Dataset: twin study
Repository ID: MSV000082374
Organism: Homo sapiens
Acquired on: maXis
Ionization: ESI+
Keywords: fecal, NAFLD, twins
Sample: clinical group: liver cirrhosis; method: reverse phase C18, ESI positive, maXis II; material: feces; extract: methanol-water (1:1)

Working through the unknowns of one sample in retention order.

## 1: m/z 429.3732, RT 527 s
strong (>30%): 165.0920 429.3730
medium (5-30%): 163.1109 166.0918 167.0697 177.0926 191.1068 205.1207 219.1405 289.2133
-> The ion is C29H49O2+. This scan alone may not settle the call.

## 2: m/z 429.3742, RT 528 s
strong (>30%): 165.0912 [C10H13O2+] 429.3738 [C29H49O2+ (precursor)]
medium (5-30%): 163.1140 166.0913 177.0918 205.1221 [C13H17O2+]
weak (<5%): 167.0693 191.1087 233.1545 411.3669
-> The ion is C29H49O2+. This scan alone may not settle the call.

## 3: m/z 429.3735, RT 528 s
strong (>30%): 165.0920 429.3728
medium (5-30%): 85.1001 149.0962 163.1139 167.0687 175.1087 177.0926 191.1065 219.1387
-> The ion is C29H49O2+. This scan alone may not settle the call.

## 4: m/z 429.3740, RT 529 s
strong (>30%): 165.0900 [C10H13O2+] 429.3739 [C29H49O2+ (precursor)]
medium (5-30%): 149.0993 151.0760 163.1112 [C11H15O+] 166.0939 167.0691 205.1218 [C13H17O2+] 207.1001 401.3438
-> Best ion formula, uncertain: C29H49O2+.

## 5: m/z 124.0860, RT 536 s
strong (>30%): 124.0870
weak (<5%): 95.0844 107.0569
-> The ion is C6H10N3+. This scan alone may not settle the call.

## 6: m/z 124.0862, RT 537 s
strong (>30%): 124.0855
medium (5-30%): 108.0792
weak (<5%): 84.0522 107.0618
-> Best ion formula, uncertain: C6H10N3+.

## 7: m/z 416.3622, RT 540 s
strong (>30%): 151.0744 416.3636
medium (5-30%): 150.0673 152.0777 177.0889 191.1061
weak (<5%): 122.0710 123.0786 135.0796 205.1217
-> Candidate ion formulas, none certain: C26H46N3O+, score 0.46.

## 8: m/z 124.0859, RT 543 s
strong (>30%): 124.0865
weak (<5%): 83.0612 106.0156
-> The ion is C6H10N3+. This scan alone may not settle the call.

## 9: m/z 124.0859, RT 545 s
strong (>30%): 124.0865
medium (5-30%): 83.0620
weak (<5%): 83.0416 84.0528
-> Best ion formula, uncertain: C6H10N3+. This scan alone may not settle the call.

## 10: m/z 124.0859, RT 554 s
strong (>30%): 124.0857 [C6H10N3+ (precursor)]
medium (5-30%): 83.0590 [C4H7N2+ (C2H3N lost)] 112.0385
-> The ion is C6H10N3+. This scan alone may not settle the call.

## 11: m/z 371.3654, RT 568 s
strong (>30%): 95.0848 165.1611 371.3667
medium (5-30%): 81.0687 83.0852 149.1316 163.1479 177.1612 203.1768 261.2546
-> The ion is C27H47+. This scan alone may not settle the call.

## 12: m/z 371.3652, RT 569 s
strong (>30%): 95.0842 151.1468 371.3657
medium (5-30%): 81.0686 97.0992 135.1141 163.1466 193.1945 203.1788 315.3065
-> Best ion formula, uncertain: C27H47+.

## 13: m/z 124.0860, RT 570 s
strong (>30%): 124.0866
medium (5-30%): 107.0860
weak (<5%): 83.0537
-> The ion is C6H10N3+. This scan alone may not settle the call.

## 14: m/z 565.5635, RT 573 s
strong (>30%): 282.2777 [C18H36NO+] 310.3090 [C20H40NO+] 565.5670 [C36H73N2O2+ (precursor)]
medium (5-30%): 264.2659 [C18H34N+] 281.2925 [C18H37N2+] 283.2818 299.3038 [C18H39N2O+] 309.3260 [C20H41N2+] 311.3109 327.3356 [C20H43N2O+]
-> [M+H]+ of C36H72N2O2; probably N-[2-(hexadecanoylamino)ethyl]octadecanamide, CCCCCCCCCCCCCCCCCC(=O)NCCNC(=O)CCCCCCCCCCCCCCC or a near isomer.
Structure candidates for C36H72N2O2 [M+H]+, most likely first: N-[2-(hexadecanoylamino)ethyl]octadecanamide, CCCCCCCCCCCCCCCCCC(=O)NCCNC(=O)CCCCCCCCCCCCCCC 72%; none of these 28%

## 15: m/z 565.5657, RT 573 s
strong (>30%): 282.2786 [C18H36NO+] 299.3041 [C18H39N2O+] 310.3091 [C20H40NO+] 327.3366 [C20H43N2O+] 565.5653 [C36H73N2O2+ (precursor)]
medium (5-30%): 264.2664 [C18H34N+] 281.2951 [C18H37N2+] 283.2835 309.3249 [C20H41N2+] 311.3100
-> [M+H]+ of C36H72N2O2; probably N-[2-(hexadecanoylamino)ethyl]octadecanamide, CCCCCCCCCCCCCCCCCC(=O)NCCNC(=O)CCCCCCCCCCCCCCC or a near isomer.
Structure candidates for C36H72N2O2 [M+H]+, most likely first: N-[2-(hexadecanoylamino)ethyl]octadecanamide, CCCCCCCCCCCCCCCCCC(=O)NCCNC(=O)CCCCCCCCCCCCCCC 71%; none of these 29%

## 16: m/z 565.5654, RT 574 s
strong (>30%): 264.2668 [C18H34N+] 282.2791 [C18H36NO+] 283.2805 299.3065 [C18H39N2O+] 309.3251 [C20H41N2+] 310.3092 [C20H40NO+] 565.5660 [C36H73N2O2+ (precursor)]
medium (5-30%): 281.2945 [C18H37N2+] 311.3114 327.3319
-> [M+H]+ of C36H72N2O2; probably N-[2-(hexadecanoylamino)ethyl]octadecanamide, CCCCCCCCCCCCCCCCCC(=O)NCCNC(=O)CCCCCCCCCCCCCCC or a near isomer.
Structure candidates for C36H72N2O2 [M+H]+, most likely first: N-[2-(hexadecanoylamino)ethyl]octadecanamide, CCCCCCCCCCCCCCCCCC(=O)NCCNC(=O)CCCCCCCCCCCCCCC 71%; none of these 29%

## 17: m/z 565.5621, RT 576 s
strong (>30%): 264.2672 [C18H34N+] 282.2775 [C18H36NO+] 299.3053 [C18H39N2O+] 310.3109 [C20H40NO+] 546.5226 565.5622 [C36H73N2O2+ (precursor)]
medium (5-30%): 265.2704 309.3271 [C20H41N2+] 327.3357 [C20H43N2O+] 547.5281
-> Tentatively N-[2-(hexadecanoylamino)ethyl]octadecanamide, CCCCCCCCCCCCCCCCCC(=O)NCCNC(=O)CCCCCCCCCCCCCCC or a related isomer (C36H72N2O2, [M+H]+).
Structure candidates for C36H72N2O2 [M+H]+, most likely first: N-[2-(hexadecanoylamino)ethyl]octadecanamide, CCCCCCCCCCCCCCCCCC(=O)NCCNC(=O)CCCCCCCCCCCCCCC 63%; none of these 37%

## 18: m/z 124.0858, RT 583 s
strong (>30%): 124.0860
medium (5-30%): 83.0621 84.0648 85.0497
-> The ion is C6H10N3+. This scan alone may not settle the call.

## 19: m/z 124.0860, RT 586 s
strong (>30%): 124.0854 [C6H10N3+ (precursor)]
medium (5-30%): 83.0597 [C4H7N2+ (C2H3N lost)]
weak (<5%): 96.0423
-> The ion is C6H10N3+. This scan alone may not settle the call.

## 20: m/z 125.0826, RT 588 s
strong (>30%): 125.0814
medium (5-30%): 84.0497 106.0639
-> Best ion formula, uncertain: C5H9N4+. This scan alone may not settle the call.

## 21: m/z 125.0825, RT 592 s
strong (>30%): 83.0596 [C4H7N2+ (CH2N2 lost)] 125.0857
medium (5-30%): 98.0592
-> Best ion formula, uncertain: C5H9N4+. This scan alone may not settle the call.
